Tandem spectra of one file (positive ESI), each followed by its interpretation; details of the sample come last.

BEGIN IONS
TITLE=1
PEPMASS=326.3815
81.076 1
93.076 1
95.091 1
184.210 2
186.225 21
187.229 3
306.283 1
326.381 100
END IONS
Ion formula probably C22H48N+. This scan alone may not settle the call. Elutes at 442 s.

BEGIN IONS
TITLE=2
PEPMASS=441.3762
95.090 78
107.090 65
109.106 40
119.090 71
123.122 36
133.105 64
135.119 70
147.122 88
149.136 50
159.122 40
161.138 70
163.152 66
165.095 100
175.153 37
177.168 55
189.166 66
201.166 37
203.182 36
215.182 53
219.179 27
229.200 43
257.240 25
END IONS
The ion is C30H49O2+. This scan alone may not settle the call. Some main peaks are unassigned, so the spectrum may be mixed. Elutes at 455 s.

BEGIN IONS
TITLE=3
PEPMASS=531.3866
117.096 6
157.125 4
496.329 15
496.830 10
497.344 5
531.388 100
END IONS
Ion formula probably C27H56NaO8+. This ion alone may not settle the call. Elutes at 459 s.

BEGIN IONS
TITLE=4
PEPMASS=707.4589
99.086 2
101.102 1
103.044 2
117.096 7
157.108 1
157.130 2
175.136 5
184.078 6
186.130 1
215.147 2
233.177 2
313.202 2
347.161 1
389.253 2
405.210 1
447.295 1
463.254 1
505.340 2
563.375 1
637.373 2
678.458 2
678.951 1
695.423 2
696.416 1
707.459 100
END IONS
Ion formula probably C34H68NaO13+. This scan alone may not settle the call. Elutes at 488 s.

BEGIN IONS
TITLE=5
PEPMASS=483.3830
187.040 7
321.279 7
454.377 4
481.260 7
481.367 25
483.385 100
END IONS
Ion formula probably C30H52NaO3+. Elutes at 488 s.

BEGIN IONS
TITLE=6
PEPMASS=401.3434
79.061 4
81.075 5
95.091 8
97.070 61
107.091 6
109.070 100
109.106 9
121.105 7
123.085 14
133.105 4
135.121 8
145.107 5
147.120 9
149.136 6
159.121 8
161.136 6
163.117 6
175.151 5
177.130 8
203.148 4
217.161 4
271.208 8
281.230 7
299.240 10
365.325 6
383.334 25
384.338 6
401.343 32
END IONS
C27H45O2+; most likely C27H44O2 as [M+H]+. No structure assigned. Some main peaks are unassigned, so the spectrum may be mixed. Elutes at 491 s.

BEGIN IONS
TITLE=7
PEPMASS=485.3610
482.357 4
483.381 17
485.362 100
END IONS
The ion is C29H50NaO4+. This ion alone may not settle the call. Elutes at 496 s.

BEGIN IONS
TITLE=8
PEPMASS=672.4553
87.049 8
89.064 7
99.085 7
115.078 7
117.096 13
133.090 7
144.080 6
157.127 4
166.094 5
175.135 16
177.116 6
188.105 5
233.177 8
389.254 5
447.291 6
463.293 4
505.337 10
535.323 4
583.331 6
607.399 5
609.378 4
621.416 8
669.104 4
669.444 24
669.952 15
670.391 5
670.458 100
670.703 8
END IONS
Ion formula probably C32H66NO13+. This spectrum alone may not be enough to confirm it. Some main peaks are unassigned, so the spectrum may be mixed. Elutes at 534 s.

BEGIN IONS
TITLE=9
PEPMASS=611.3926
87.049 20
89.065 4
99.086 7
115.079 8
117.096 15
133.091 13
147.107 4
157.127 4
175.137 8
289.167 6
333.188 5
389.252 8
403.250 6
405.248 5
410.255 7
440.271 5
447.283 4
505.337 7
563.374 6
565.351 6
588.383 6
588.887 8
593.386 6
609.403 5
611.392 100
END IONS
Neutral losses: H2O to 593.386, C2H6O to 565.351. Formula: undetermined. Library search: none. Elutes at 538 s.

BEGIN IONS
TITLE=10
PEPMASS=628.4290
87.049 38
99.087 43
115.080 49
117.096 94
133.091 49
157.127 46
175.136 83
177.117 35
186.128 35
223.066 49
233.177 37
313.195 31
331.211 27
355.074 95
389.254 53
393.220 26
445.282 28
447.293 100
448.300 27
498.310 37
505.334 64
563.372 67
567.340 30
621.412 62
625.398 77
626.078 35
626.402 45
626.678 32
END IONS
Likely siloxane background ion. This scan alone may not settle the call. Elutes at 539 s.

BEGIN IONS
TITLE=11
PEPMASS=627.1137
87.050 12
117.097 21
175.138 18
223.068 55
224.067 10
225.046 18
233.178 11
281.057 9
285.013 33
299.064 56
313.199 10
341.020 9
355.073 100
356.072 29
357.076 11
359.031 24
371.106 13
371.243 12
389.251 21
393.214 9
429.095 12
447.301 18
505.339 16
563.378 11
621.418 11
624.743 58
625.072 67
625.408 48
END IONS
Likely siloxane background ion. Elutes at 543 s.

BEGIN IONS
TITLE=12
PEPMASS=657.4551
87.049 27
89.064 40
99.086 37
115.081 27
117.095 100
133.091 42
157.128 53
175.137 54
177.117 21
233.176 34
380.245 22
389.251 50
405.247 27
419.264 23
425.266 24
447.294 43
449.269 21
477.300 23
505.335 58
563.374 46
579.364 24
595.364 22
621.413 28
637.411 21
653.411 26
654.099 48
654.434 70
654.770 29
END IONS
Ion formula probably C34H66NaO10+. This spectrum alone may not be enough to confirm it. Some main peaks are unassigned, so the spectrum may be mixed. Elutes at 573 s.

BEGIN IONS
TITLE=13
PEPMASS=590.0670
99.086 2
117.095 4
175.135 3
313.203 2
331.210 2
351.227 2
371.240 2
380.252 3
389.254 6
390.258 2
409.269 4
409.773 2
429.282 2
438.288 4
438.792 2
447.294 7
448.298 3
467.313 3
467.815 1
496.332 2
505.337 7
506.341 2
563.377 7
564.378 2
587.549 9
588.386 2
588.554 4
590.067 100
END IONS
Likely inorganic or metal-containing ion. This scan alone may not settle the call. Elutes at 604 s.

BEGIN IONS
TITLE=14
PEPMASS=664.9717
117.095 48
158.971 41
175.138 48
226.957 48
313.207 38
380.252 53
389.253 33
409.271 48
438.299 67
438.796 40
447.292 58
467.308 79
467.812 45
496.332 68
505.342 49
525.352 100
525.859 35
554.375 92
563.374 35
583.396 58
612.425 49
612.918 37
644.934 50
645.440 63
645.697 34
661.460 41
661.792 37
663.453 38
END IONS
Likely inorganic or metal-containing ion. This scan alone may not settle the call. Elutes at 702 s.

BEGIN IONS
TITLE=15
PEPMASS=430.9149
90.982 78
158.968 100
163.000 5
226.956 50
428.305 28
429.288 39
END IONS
Likely salt cluster ion: C6H6O12Na7+. Elutes at 706 s.

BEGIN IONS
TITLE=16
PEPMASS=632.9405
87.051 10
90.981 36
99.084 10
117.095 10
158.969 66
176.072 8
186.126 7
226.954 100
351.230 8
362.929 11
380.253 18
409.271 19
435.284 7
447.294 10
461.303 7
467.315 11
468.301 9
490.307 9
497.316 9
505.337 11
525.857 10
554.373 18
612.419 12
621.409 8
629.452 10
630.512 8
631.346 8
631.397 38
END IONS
Likely inorganic or metal-containing ion. This scan alone may not settle the call. Elutes at 713 s.

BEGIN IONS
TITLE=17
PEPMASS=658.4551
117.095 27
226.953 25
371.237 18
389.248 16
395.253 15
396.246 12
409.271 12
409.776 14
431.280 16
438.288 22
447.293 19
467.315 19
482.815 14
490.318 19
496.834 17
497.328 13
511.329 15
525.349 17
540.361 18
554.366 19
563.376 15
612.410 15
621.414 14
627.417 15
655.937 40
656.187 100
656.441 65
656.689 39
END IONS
Neutral losses: CH5N to 627.417, C2H6O to 612.410. Formula: undetermined. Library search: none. Elutes at 718 s.

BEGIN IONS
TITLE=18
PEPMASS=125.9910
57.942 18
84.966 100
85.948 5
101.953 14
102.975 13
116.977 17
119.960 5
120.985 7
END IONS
Likely inorganic or metal-containing ion. Elutes at 744 s.

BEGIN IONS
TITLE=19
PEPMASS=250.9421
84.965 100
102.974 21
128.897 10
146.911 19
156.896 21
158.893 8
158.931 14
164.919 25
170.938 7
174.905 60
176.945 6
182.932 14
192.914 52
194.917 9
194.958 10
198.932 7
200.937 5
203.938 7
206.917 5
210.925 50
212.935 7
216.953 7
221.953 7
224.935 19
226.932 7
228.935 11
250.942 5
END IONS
Likely inorganic or metal-containing ion. Elutes at 746 s.

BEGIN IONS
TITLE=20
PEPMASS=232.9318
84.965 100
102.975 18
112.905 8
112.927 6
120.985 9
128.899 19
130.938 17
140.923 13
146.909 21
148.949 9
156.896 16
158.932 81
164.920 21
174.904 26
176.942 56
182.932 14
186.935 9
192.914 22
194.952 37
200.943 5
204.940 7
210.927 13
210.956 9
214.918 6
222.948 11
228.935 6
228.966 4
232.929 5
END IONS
Likely inorganic or metal-containing ion. Elutes at 746 s.

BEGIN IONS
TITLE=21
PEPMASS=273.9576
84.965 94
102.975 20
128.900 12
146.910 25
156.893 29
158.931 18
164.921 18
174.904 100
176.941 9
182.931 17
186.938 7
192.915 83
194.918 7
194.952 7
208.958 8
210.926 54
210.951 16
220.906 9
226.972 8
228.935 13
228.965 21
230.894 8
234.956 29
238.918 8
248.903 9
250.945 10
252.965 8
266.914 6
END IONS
Likely inorganic or metal-containing ion. Elutes at 749 s.

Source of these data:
Instrument: impact
Run type: pooled QC
Method: LC-MS C18 positive ESI, maXis Impact
MassIVE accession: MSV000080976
